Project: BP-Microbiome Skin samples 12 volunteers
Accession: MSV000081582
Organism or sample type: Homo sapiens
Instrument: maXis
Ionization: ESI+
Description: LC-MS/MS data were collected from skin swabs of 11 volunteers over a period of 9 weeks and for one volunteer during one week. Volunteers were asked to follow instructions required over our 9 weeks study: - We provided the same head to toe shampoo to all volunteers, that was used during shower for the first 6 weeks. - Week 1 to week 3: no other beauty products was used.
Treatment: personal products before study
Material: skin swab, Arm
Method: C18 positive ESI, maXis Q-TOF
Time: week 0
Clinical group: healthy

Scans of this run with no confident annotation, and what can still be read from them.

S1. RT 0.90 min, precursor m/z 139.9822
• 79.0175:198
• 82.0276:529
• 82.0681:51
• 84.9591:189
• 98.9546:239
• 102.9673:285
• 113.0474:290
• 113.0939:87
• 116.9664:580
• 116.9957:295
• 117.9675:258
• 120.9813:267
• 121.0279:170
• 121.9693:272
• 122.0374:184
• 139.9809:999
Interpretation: Reads as inorganic or metal-containing ion. This scan alone may not settle the call. Estimated probability 0.76.

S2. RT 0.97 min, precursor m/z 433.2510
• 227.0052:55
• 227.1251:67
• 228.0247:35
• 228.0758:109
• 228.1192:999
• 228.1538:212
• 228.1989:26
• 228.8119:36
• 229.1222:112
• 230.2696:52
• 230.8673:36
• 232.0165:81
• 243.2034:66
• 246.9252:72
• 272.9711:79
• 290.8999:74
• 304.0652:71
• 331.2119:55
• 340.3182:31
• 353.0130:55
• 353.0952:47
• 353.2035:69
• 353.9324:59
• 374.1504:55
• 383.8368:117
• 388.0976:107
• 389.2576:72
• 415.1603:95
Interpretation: [2M+Na]+ of C9H19NO4; a weak lead is Dexpanthenol, CC(C)(CO)C(O)C(=O)NCCCO or something close to it. Another ion of the same compound would help confirm this. Estimated probability 0.57.
Peak assignments: 331.2119 C17H31O6+ | 228.1192 C9H19NNaO4+

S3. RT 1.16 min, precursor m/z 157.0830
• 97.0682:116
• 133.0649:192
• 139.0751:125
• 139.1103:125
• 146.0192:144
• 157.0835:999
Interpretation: Ion formula probably C6H14NaO3+. Another ion of the same compound would help confirm this.

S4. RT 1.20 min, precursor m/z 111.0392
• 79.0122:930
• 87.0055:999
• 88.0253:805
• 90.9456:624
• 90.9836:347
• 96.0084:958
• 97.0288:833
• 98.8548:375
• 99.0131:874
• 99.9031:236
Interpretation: Neutral losses: CH4O to 79.0122. No confident formula. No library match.

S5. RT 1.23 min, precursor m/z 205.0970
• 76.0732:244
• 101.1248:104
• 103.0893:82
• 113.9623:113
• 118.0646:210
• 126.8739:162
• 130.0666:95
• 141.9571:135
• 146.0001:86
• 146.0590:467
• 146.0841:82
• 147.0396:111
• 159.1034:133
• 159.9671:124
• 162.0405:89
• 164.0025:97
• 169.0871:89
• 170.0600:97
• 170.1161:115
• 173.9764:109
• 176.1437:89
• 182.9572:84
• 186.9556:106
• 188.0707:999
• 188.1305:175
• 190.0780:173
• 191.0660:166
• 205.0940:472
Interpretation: C11H13N2O2+; most likely C11H12N2O2 as [M+H]+. No structure assigned.

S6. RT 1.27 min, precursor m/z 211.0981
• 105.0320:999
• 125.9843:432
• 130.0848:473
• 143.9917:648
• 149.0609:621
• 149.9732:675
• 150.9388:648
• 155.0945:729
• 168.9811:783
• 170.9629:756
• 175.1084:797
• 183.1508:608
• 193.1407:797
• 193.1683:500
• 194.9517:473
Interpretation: The ion is C11H15O4+. This scan alone may not settle the call. Some main peaks are unassigned, so the spectrum may be mixed.

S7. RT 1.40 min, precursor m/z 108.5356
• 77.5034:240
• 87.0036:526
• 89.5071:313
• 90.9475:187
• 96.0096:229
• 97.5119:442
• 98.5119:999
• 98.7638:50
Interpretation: Reads as inorganic or metal-containing ion. This scan alone may not settle the call. Estimated probability 0.78.

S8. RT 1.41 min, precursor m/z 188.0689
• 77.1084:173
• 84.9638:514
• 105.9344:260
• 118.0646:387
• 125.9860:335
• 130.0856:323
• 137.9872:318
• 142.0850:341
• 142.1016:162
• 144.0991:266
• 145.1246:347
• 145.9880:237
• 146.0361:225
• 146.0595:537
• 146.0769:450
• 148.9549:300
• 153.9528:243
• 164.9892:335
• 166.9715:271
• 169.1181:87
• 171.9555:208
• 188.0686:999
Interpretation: The ion is C11H10NO2+. This scan alone may not settle the call. Some main peaks are unassigned, so the spectrum may be mixed.

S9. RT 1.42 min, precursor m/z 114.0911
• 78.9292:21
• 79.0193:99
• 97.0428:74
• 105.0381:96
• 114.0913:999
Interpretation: Ion formula probably C6H12NO+.

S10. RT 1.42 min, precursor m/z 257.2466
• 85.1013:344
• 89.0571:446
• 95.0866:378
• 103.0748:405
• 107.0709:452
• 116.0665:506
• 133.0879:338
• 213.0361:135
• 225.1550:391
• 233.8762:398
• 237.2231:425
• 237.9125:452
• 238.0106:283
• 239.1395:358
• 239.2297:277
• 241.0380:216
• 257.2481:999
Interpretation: Ion formula probably C16H33O2+. This scan alone may not settle the call. Some main peaks are unassigned, so the spectrum may be mixed.

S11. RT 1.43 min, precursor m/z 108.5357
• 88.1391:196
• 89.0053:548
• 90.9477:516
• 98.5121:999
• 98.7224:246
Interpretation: Reads as inorganic or metal-containing ion. This scan alone may not settle the call. Estimated probability 0.78.

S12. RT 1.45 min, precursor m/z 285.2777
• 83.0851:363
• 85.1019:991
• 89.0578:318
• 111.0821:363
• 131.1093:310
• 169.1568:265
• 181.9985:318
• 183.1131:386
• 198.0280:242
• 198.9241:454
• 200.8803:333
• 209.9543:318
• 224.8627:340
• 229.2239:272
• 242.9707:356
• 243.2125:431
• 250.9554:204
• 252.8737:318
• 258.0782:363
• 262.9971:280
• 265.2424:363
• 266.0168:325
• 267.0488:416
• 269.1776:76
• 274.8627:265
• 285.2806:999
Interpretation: Ion formula probably C18H37O2+. Some main peaks are unassigned, so the spectrum may be mixed.

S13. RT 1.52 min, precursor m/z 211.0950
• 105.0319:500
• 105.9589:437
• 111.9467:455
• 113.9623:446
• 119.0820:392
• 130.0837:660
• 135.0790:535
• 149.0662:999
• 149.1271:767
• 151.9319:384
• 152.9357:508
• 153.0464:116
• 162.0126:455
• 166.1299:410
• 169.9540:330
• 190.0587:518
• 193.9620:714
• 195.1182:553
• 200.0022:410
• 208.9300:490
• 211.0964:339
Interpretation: Ion formula probably C11H15O4+. This scan alone may not settle the call. Some main peaks are unassigned, so the spectrum may be mixed.

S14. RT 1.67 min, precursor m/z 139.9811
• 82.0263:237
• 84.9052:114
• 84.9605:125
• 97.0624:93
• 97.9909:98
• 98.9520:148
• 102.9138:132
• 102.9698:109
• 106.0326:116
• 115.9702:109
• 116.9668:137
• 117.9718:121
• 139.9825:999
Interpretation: Reads as inorganic or metal-containing ion. This scan alone may not settle the call. Estimated probability 0.68.

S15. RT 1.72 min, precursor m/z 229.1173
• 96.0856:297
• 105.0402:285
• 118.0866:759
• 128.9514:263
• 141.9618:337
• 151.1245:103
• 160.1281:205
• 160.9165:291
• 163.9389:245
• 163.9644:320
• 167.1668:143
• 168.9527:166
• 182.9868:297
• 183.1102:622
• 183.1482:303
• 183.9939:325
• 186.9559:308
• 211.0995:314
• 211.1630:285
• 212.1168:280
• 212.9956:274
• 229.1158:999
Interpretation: The ion is C10H17N2O4+. This scan alone may not settle the call. Some main peaks are unassigned, so the spectrum may be mixed.
